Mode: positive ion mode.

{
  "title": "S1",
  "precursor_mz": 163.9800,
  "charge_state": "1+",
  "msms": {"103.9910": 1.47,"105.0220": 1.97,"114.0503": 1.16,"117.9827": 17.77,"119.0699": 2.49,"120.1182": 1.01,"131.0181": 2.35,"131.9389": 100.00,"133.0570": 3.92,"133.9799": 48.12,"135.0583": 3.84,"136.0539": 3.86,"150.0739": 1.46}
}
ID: Likely inorganic or metal-containing ion. A better scan would help confirm this. RT = 1016 s

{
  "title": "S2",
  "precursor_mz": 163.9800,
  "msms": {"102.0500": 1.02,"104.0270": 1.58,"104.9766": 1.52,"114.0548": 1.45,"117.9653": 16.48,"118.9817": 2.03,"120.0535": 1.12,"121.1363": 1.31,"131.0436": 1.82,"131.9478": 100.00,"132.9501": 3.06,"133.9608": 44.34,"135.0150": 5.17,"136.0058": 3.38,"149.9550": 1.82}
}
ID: Reads as iron adduct ion (FeC6H6NO+). A better scan would help confirm this. RT = 1013 s

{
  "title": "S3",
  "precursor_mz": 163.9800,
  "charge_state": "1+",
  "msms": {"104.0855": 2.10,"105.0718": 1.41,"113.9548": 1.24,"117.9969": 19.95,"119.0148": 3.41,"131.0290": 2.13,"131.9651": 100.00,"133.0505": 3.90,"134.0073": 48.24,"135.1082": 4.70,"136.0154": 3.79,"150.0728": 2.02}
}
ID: Likely inorganic or metal-containing ion. A better scan would help confirm this. RT = 1023 s

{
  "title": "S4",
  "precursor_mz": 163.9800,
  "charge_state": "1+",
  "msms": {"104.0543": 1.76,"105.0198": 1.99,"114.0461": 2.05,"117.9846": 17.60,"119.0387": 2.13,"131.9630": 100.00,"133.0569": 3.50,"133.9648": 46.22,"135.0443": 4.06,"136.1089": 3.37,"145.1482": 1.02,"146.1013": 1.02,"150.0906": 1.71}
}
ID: Likely inorganic or metal-containing ion. A better scan would help confirm this. RT = 1012 s

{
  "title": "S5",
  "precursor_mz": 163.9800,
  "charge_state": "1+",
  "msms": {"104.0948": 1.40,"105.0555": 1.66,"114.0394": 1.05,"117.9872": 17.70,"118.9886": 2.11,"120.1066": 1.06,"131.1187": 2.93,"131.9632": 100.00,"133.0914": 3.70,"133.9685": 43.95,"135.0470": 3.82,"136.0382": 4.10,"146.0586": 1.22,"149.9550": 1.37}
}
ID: Likely inorganic or metal-containing ion. A better scan would help confirm this. RT = 1026 s

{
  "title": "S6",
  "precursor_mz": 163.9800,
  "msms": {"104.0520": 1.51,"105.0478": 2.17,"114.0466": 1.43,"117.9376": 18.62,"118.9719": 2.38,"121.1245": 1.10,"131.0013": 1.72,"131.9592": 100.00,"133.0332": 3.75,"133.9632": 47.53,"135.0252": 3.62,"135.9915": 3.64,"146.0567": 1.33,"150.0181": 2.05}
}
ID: Likely inorganic or metal-containing ion. A better scan would help confirm this. RT = 1019 s

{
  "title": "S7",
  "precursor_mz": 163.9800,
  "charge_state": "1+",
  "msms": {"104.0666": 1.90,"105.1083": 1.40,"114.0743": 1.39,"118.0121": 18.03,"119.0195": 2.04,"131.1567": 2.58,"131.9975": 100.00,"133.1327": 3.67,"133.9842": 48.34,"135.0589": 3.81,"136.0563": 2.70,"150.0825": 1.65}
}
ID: Likely inorganic or metal-containing ion. A better scan would help confirm this. RT = 1020 s

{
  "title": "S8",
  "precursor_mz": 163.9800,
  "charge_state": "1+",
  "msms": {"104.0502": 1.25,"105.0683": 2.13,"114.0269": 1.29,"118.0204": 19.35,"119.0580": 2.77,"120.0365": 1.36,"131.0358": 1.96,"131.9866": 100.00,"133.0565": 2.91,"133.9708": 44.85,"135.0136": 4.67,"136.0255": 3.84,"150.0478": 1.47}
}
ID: Reads as chromium adduct ion (CrC5H6NO2+). A better scan would help confirm this. RT = 1015 s

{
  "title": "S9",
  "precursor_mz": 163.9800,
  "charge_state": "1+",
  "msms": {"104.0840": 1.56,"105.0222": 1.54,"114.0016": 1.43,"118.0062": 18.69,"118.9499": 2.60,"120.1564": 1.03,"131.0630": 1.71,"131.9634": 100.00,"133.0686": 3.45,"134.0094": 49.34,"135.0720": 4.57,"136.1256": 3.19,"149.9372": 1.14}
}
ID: Likely inorganic or metal-containing ion. A better scan would help confirm this. RT = 1027 s

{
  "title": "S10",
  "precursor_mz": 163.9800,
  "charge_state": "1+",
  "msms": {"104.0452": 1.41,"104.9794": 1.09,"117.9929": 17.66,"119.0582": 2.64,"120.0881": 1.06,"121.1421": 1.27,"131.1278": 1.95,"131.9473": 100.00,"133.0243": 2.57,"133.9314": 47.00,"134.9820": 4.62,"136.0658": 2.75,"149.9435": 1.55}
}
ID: Likely inorganic or metal-containing ion. A better scan would help confirm this. RT = 1024 s

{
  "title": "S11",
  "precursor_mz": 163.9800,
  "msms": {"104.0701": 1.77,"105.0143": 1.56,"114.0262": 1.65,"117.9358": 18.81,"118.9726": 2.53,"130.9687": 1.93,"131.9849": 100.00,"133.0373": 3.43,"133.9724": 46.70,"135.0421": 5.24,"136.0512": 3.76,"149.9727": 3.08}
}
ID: Reads as chromium adduct ion (CrC5H6NO2+). A better scan would help confirm this. RT = 1017 s

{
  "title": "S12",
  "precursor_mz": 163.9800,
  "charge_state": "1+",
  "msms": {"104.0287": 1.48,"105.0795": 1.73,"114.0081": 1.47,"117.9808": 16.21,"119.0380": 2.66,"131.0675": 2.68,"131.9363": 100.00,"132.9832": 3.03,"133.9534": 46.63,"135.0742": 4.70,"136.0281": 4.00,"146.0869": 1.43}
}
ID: Likely inorganic or metal-containing ion. A better scan would help confirm this. RT = 1021 s

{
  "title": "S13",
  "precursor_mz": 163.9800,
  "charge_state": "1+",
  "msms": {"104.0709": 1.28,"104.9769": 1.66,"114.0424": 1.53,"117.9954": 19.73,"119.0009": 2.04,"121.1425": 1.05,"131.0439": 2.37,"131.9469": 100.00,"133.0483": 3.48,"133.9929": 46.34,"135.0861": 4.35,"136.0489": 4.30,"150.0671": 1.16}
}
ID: Likely inorganic or metal-containing ion. A better scan would help confirm this. RT = 1025 s

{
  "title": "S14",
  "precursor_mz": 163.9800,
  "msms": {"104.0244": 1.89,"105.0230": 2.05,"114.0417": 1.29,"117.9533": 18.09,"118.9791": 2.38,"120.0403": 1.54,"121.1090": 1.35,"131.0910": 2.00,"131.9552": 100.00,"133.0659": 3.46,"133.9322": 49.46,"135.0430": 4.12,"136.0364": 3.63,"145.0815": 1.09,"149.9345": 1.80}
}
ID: Likely inorganic or metal-containing ion. A better scan would help confirm this. RT = 1022 s

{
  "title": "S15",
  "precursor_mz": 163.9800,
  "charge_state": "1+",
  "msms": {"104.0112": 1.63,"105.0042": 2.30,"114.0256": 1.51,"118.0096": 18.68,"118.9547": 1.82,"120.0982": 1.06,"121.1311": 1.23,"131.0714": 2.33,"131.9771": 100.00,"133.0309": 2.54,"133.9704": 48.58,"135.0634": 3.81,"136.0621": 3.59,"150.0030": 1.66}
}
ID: Likely inorganic or metal-containing ion. A better scan would help confirm this. RT = 1018 s

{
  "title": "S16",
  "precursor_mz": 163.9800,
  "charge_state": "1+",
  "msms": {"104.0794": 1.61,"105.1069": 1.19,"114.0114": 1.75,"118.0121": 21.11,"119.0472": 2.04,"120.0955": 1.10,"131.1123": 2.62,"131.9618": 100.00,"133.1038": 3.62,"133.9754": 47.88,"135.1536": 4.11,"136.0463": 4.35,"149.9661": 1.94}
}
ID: Likely inorganic or metal-containing ion. A better scan would help confirm this. RT = 1014 s

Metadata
Organism: Homo sapiens
Mass spectrometer: LTQ Orbitrap Velos (Thermo Scientific)
Study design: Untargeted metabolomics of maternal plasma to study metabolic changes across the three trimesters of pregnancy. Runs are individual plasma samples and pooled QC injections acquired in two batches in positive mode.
Material: maternal plasma
Study: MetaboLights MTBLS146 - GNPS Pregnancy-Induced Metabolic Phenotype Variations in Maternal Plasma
Tags: Homo sapiens
